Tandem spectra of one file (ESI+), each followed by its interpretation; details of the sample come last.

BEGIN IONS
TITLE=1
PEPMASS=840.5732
840.5761 100 C46H83NO10P+ (precursor)
184.0735 12 C5H15NO4P+
822.5657 11 C46H81NO9P+ (H2O lost)
740.4831 3 C40H71NO9P+ (C6H12O lost)
837.8868 3
700.4348 2 C37H65O10P+•
657.5079 2
781.5047 1 C43H74O10P+ (C3H9N lost)
822.6082 1
781.5204 1
780.3970 1
185.0726 1
184.0947 1
294.1074 1
188.8896 1
END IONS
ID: Ion formula probably C46H83NO10P+. Retention 252 s.

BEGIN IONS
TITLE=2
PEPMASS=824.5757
824.5769 100 C46H83NO9P+ (precursor)
806.5688 82 C46H81NO8P+ (H2O lost)
184.0726 25 C5H15NO4P+
184.0899 4
806.6153 2
821.8928 2
END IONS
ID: Ion formula probably C46H83NO9P+. Retention 277 s.

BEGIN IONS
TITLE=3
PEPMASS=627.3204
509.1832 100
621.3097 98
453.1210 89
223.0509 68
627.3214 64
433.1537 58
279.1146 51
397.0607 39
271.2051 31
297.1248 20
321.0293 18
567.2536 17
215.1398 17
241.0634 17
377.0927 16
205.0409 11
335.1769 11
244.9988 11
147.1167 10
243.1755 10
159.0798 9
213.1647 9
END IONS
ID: Fragments with one fitting formula: 147.1167 C11H15+. Retention 281 s.

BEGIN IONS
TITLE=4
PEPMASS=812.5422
812.5488 100 C44H79NO10P+ (precursor)
184.0728 19 C5H15NO4P+
627.5275 5
618.1810 4
794.5332 4 C44H77NO9P+ (H2O lost)
643.2996 4
794.5725 4
192.1579 2
644.3049 2
337.2688 2
752.2846 2
720.2799 2
627.5667 1
185.0841 1
429.3754 1 C29H49O2+
376.1843 1
809.9568 1
86.0987 1
END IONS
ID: Ion formula probably C44H79NO10P+. Retention 282 s.

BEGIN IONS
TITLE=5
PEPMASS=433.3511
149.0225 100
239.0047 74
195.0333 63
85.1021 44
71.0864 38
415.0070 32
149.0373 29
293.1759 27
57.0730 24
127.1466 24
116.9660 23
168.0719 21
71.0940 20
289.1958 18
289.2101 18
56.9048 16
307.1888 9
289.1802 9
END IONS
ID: Fragments with one fitting formula: 85.1021 C6H13+, 71.0864 C5H11+. Retention 301 s.

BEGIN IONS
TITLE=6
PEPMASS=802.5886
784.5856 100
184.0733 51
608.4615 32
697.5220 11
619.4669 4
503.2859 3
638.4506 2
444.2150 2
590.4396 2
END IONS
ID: Ion formula probably C44H83NO9P+. The selected precursor is its M+2 isotope peak. Retention 307 s.

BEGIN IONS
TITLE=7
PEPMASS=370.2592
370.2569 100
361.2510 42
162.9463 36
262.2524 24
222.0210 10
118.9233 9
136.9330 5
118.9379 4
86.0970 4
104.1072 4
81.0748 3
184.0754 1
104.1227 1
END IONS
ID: Ion formula probably C20H36NO5+. The call may need more than this one scan. Retention 315 s.

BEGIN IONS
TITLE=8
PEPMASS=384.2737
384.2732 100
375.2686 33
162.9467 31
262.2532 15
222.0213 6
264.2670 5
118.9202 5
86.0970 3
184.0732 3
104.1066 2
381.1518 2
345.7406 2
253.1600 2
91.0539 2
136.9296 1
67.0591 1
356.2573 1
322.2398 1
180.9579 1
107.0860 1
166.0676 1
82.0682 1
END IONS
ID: Fragments with one fitting formula: 104.1066 C5H14NO+, 86.0970 C5H12N+. Retention 358 s.

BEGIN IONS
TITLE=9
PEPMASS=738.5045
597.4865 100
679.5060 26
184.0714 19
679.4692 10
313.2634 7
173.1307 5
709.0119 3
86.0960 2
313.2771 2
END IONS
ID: Ion formula C41H73NO8P+; adduct and structure open. Retention 361 s.

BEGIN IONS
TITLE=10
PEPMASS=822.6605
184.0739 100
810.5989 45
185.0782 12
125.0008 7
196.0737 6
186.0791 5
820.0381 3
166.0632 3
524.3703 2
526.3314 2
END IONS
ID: A weak lead: SM 43:5;O2, C48H89N2O6P, [M+H]+. The selected precursor is its M+1 isotope peak. Retention 407 s.

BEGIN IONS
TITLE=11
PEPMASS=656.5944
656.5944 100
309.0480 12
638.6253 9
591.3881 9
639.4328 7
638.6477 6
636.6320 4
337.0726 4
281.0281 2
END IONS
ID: Ion formula C41H79NNaO3+; adduct and structure open. Another ion of the same compound would help confirm this. Retention 504 s.

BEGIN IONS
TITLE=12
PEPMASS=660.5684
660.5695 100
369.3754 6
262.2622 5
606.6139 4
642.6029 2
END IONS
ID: Ion formula C40H79KNO3+; adduct and structure open. Another ion of the same compound would help confirm this. Retention 509 s.

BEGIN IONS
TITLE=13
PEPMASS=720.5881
579.5330 100
369.3498 61
702.5551 24
579.5640 20
404.3157 15
432.3518 12
404.3410 9
296.2956 8 C19H38NO+
END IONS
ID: Ion formula probably C45H79NNaO4+. Another ion of the same compound would help confirm this. Retention 510 s.

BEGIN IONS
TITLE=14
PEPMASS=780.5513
780.5505 100 C44H79NO8P+ (precursor)
721.4842 11 C41H70O8P+ (C3H9N lost)
597.4826 8
184.0719 4
475.3257 3
721.5195 3 C42H74O7P+ (C2H5NO lost)
721.4460 3
361.2827 2
745.6573 2
575.5027 2 C37H67O4+
720.5810 2
351.1815 2
507.4078 1
744.4599 1
146.9823 1
59.0647 1
597.5161 1
END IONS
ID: Likely formula C44H78NO8P ([M+H]+, ion C44H79NO8P+). Retention 510 s.

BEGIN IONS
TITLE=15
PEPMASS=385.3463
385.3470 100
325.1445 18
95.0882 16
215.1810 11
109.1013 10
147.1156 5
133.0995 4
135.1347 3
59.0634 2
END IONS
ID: Ion formula C27H45O+; adduct and structure open. This scan alone may not settle the call. Retention 536 s.

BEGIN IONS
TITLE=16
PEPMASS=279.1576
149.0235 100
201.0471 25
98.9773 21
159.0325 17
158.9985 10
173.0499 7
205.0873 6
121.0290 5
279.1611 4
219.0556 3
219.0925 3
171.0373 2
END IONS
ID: Likely calcium adduct ion: CaC10H27N2O4+. Retention 538 s.

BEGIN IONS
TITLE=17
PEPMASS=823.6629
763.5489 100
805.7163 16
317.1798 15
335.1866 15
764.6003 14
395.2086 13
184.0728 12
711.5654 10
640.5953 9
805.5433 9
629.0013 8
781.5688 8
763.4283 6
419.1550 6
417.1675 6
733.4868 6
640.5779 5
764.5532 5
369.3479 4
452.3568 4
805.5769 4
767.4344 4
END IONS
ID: Ion formula probably C52H88NO6+. The selected precursor is its M+1 isotope peak. Retention 552 s.

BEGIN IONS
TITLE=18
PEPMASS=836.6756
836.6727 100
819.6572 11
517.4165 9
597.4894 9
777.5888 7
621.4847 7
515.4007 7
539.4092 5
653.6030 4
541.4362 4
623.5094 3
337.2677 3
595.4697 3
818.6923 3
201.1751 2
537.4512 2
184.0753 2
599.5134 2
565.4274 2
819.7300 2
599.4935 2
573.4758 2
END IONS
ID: Ion formula probably C53H90NO6+. Retention 555 s.

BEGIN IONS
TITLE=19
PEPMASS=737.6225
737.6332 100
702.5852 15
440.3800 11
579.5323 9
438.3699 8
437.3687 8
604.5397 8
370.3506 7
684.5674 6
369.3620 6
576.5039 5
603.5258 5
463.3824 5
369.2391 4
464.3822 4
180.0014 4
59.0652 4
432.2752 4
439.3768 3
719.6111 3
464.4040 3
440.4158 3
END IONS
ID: Mass differences fit H2O to 719.6111, H2O + NH3 to 702.5852. Retention 558 s.

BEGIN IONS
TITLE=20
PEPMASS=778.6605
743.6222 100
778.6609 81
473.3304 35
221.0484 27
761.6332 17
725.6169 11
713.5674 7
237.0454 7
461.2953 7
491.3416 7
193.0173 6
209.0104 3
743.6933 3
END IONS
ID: Mass differences fit NH3 to 761.6332, H2O + NH3 to 743.6222. Retention 569 s.

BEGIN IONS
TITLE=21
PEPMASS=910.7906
599.5031 100 C39H67O4+
601.5181 43 C39H69O4+
893.7195 29
613.4814 6 C39H65O5+
875.7111 3
597.4868 3
END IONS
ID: Likely formula C58H100O6 ([M+NH4]+, ion C58H104NO6+). Likely class: Glycerolipids. Retention 574 s.

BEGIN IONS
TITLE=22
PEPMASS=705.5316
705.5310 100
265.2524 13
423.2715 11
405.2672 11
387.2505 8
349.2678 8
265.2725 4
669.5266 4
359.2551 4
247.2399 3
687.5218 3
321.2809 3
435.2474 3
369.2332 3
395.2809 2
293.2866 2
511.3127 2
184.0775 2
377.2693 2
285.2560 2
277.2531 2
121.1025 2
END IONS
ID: Mass differences fit H2O to 687.5218. Retention 577 s.

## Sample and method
Source given for the study: Homo sapiens/Rattus norvegicus
Sample metadata: method: QTOF positive mode
Data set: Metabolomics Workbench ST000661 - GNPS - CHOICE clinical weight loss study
